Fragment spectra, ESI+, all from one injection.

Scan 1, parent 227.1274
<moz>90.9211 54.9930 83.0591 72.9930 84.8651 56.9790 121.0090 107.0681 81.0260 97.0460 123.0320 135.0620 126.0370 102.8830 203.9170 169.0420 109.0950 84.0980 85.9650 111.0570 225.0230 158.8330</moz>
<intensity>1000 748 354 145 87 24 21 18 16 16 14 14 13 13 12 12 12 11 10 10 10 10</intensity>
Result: The ion is C12H19O4+. This scan alone may not settle the call. Much of the strong signal is not assigned to this ion. Retention 5.6 min.

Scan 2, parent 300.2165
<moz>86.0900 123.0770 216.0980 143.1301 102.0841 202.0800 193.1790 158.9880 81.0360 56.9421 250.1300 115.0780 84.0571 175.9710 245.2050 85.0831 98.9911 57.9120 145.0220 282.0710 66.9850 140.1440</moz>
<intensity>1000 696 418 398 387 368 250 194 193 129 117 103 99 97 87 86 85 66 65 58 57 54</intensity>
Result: Ion formula probably C16H30NO4+. This scan alone may not settle the call. Much of the strong signal is not assigned to this ion. Retention 5.6 min.

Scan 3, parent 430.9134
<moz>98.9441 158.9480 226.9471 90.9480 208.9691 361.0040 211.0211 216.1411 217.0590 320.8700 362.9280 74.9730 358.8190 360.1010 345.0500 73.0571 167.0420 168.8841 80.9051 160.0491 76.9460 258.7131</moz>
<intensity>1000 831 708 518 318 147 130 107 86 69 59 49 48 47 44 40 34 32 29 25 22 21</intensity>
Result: Reads as inorganic or metal-containing ion. Retention 5.6 min.

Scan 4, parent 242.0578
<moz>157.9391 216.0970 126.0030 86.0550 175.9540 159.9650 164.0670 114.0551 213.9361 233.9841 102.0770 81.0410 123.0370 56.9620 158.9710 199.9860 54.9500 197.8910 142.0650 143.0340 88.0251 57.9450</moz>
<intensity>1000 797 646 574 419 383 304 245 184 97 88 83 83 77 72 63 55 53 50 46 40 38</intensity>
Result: Not annotated. Retention 5.6 min.

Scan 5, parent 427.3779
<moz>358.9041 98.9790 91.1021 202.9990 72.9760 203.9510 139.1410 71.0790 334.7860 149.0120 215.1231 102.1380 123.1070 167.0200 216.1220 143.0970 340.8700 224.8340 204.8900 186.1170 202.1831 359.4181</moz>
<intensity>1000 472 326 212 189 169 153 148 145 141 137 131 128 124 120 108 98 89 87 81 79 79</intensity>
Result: The ion is C26H51O4+. This scan alone may not settle the call. Much of the strong signal is not assigned to this ion. Retention 5.6 min.

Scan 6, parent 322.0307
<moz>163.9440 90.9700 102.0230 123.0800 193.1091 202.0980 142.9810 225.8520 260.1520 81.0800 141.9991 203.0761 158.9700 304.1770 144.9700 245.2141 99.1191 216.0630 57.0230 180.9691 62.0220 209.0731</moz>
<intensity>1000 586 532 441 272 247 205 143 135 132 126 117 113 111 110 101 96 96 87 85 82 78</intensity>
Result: No confident match or formula. Retention 5.6 min.

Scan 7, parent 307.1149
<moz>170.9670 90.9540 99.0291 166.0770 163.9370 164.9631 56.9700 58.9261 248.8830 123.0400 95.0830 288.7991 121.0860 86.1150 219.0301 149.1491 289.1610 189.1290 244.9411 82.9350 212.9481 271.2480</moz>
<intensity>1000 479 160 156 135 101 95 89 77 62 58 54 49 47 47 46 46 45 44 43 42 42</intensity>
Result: Ion formula probably C14H20NaO6+. Another ion of the same compound would help confirm this. Much of the strong signal is not assigned to this ion. Retention 5.6 min.

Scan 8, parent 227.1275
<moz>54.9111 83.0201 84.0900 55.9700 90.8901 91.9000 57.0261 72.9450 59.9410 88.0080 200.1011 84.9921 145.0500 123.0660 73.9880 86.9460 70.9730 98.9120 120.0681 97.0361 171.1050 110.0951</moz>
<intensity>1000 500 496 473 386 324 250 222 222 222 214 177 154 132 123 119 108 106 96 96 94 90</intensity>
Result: The ion is C12H19O4+. This scan alone may not settle the call. Much of the strong signal is not assigned to this ion. Retention 5.6 min.

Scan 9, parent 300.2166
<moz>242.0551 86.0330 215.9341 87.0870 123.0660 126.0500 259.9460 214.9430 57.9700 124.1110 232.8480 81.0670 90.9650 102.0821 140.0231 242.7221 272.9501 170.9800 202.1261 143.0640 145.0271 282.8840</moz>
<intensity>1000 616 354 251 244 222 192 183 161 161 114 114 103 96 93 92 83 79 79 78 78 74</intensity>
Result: Ion formula probably C16H30NO4+. This scan alone may not settle the call. Much of the strong signal is not assigned to this ion. Retention 5.6 min.

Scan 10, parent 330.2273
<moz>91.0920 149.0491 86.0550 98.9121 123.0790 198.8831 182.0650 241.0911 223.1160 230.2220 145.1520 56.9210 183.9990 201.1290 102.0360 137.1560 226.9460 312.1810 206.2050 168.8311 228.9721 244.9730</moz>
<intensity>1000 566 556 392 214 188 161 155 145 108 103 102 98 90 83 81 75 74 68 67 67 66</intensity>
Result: Ion formula probably C17H32NO5+. Much of the strong signal is not assigned to this ion. Retention 5.6 min.

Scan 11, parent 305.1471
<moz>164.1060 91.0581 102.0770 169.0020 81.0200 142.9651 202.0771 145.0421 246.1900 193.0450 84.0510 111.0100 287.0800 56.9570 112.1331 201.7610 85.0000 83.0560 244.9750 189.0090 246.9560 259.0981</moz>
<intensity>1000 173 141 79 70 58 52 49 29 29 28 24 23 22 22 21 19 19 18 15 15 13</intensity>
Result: The ion is C14H22N2NaO4+. This scan alone may not settle the call. Retention 5.7 min.
Peak assignments: 164.1060 C10H14NO+ (C4H8NNaO3 lost)

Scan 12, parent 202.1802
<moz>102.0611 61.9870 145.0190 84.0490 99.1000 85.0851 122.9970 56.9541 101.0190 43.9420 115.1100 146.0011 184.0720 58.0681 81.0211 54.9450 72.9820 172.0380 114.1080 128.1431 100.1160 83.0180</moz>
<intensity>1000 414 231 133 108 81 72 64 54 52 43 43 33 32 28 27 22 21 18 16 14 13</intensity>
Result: Ion formula probably C11H24NO2+. Much of the strong signal is not assigned to this ion. Retention 5.7 min.

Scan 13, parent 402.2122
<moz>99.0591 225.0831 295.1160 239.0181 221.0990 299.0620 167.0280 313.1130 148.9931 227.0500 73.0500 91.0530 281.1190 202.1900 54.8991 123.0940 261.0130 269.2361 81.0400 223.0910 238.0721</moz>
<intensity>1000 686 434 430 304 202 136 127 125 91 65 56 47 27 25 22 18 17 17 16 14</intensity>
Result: Reads as siloxane background ion. This scan alone may not settle the call. Retention 5.7 min.

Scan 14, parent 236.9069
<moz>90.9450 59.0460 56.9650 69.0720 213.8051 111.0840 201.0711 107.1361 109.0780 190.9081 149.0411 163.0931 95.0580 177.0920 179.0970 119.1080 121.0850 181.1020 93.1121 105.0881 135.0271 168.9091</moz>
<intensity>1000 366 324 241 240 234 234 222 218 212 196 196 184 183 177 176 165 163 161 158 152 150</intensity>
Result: Unassigned. Retention 5.7 min.

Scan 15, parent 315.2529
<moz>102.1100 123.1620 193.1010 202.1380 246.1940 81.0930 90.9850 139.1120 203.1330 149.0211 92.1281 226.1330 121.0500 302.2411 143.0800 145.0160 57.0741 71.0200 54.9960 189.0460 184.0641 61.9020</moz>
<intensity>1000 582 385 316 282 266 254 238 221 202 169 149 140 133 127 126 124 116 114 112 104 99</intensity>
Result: Ion formula probably C18H35O4+. Much of the strong signal is not assigned to this ion. Retention 5.7 min.

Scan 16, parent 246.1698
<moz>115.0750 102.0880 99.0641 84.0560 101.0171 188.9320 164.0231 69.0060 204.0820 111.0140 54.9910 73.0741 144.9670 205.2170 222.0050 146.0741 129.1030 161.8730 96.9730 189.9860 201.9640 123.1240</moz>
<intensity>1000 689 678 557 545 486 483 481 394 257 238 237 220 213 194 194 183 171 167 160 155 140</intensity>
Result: Ion formula probably C12H24NO4+. Much of the strong signal is not assigned to this ion. Retention 5.7 min.

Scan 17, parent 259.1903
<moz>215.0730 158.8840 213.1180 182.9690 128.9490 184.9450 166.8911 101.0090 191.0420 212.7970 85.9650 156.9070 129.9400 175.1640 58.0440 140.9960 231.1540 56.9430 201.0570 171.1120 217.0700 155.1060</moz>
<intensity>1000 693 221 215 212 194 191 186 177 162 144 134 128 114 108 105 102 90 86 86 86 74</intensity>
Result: Ion formula probably C14H27O4+. Much of the strong signal is not assigned to this ion. Retention 5.7 min.

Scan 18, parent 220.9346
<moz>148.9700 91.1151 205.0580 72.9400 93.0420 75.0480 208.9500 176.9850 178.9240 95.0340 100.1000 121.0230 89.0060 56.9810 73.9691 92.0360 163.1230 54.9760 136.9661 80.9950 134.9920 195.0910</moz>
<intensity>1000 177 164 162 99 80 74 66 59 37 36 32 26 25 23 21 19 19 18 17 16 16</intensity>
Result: Reads as siloxane background ion. This scan alone may not settle the call. Retention 5.7 min.

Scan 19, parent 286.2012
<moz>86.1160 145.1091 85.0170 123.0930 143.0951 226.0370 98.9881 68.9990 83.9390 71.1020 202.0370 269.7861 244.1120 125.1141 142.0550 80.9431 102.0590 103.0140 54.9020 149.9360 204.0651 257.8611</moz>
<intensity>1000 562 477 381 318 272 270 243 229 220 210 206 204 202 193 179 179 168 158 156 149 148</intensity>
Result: Ion formula probably C15H28NO4+. This scan alone may not settle the call. Much of the strong signal is not assigned to this ion. Retention 5.7 min.

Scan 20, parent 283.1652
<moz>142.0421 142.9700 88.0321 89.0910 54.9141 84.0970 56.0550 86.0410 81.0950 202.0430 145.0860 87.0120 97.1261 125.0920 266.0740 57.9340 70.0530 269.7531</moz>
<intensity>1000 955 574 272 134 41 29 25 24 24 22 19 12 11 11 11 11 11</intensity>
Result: Ion formula probably C14H23N2O4+. This scan alone may not settle the call. Retention 5.7 min.

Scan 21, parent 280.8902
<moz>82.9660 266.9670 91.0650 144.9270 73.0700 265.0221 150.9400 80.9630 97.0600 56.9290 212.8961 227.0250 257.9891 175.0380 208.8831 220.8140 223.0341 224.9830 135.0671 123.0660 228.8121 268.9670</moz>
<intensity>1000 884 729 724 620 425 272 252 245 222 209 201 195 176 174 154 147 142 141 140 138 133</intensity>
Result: Not annotated. Retention 5.7 min.

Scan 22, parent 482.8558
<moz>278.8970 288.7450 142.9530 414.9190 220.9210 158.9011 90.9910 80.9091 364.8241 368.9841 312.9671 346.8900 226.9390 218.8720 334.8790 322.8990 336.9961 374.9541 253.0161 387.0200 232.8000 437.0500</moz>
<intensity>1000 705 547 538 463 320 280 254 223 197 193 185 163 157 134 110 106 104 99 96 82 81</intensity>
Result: Reads as inorganic or metal-containing ion. Retention 5.7 min.

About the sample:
Sample origin: Homo sapiens
Mass spectrometer: Orbitrap Eclipse
Method: MS/MS in quadrupole linear ion trap
Material: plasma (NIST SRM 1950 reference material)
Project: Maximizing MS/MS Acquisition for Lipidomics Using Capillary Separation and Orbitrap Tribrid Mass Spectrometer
